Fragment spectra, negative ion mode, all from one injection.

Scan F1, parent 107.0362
pic 65.014 / 96 C3HN2- (loss of CH2N2),
pic 78.002 / 12,
pic 90.923 / 24,
pic 99.926 / 23,
pic 105.127 / 13,
pic 107.036 / 100 precursor
What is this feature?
C4H3N4-; most likely C4H4N4 as [M-H]-. No structure assigned. Confidence 0.85. The spectrum may be mixed. RT 1339 s. Energy setting: 40.

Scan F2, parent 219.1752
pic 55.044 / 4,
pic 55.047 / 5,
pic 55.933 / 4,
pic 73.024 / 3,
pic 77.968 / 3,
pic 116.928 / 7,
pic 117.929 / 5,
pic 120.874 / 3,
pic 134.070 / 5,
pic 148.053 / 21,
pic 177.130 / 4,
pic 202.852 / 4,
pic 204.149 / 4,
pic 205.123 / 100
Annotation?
Ion formula probably C15H23O-. Some main peaks are unassigned, so the spectrum may be mixed. RT 1359 s. Energy setting: 40.

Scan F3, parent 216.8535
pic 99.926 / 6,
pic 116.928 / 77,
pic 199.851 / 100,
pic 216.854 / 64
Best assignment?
Likely inorganic or metal-containing ion. Confidence 0.80. RT 1348 s. Energy setting: 40.

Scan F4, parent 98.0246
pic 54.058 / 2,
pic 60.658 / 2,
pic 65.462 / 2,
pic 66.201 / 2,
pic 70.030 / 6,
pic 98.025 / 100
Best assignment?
The ion is C4H4NO2-. A better scan would help confirm this. RT 1350 s. Energy setting: 40.

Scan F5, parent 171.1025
pic 59.013 / 6 C2H3O2-,
pic 83.050 / 6 C5H7O- (loss of C4H8O2),
pic 96.960 / 36,
pic 99.045 / 5 C5H7O2- (loss of C4H8O),
pic 127.076 / 52 C7H11O2- (loss of C2H4O),
pic 127.113 / 13 C8H15O- (loss of CO2),
pic 171.103 / 100 precursor
What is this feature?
Ion formula probably C9H15O3-. Confidence 0.90. The spectrum may be mixed. RT 1354 s. Energy setting: 40.

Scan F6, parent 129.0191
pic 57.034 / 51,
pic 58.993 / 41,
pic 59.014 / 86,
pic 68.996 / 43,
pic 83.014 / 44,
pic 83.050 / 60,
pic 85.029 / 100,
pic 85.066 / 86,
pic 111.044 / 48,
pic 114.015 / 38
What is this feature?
The ion is C5H5O4-. The spectrum may be mixed. RT 1345 s. Energy setting: 40.

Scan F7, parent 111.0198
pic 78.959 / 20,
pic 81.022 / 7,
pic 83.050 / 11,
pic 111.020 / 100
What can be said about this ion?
C4H3N2O2-; most likely C4H4N2O2 as [M-H]-. No structure assigned. The spectrum may be mixed. RT 1340 s. Energy setting: 40.

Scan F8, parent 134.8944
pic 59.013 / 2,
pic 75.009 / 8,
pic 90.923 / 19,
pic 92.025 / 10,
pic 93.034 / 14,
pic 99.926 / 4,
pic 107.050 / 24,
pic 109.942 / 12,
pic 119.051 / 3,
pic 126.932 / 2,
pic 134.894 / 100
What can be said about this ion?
Unassigned. The spectrum may be mixed. RT 1347 s. Energy setting: 40.

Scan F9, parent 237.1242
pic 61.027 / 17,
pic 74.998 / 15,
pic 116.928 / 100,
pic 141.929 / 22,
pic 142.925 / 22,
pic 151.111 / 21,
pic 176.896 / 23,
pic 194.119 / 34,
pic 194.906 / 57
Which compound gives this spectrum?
The ion is C12H17N2O3-. A better scan would help confirm this. Some main peaks are unassigned, so the spectrum may be mixed. RT 1350 s. Energy setting: 40.

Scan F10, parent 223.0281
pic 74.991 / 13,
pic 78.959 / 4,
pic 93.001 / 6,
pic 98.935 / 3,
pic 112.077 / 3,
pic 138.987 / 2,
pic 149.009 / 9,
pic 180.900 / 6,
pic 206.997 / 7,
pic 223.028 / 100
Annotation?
Formula candidates: C7H11O6S- (score 0.74, explains 55%). If right, neutral C7H12O6S, [M-H]-. Under C7H11O6S-: fragments: 206.997 C6H7O6S-, 149.009 C4H5O6-, 93.001 C2H5O2S-, 74.991 C2H3OS-. RT 1351 s. Energy setting: 40.

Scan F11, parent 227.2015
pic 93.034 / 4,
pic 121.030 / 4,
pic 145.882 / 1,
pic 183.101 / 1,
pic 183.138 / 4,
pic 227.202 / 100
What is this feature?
C14H27O2-; most likely C14H28O2 as [M-H]-. No structure assigned. RT 1357 s. Energy setting: 40.

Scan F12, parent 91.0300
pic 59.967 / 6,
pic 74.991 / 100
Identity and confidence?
Ion formula probably C5H3N2-. Another ion of the same compound would help confirm this. Some main peaks are unassigned, so the spectrum may be mixed. The spectrum may be mixed. RT 1343 s. Energy setting: 40.

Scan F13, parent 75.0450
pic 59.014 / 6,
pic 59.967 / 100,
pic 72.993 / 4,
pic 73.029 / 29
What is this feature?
C3H7O2-; most likely C3H8O2 as [M-H]-. No structure assigned. The spectrum may be mixed. RT 1357 s. Energy setting: 40.

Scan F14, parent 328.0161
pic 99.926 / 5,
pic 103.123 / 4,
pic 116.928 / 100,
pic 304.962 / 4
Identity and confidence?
Likely inorganic or metal-containing ion. Confidence 0.65. RT 1358 s. Energy setting: 40.

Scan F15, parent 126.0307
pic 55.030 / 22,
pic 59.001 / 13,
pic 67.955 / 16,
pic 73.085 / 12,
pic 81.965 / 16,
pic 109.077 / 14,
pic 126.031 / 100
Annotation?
C4H4N3O2-; most likely C4H5N3O2 as [M-H]-. No structure assigned. RT 1352 s. Energy setting: 40.

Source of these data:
Instrument: Thermo Q Exactive HF-X Orbitrap
Method: data-dependent MS/MS, negative mode
Run type: pooled QC
Run details: chromatography: HILIC; SeQuant ZIC- pHILIC (150 x 2.1mm,5um); material: Brain
Dataset: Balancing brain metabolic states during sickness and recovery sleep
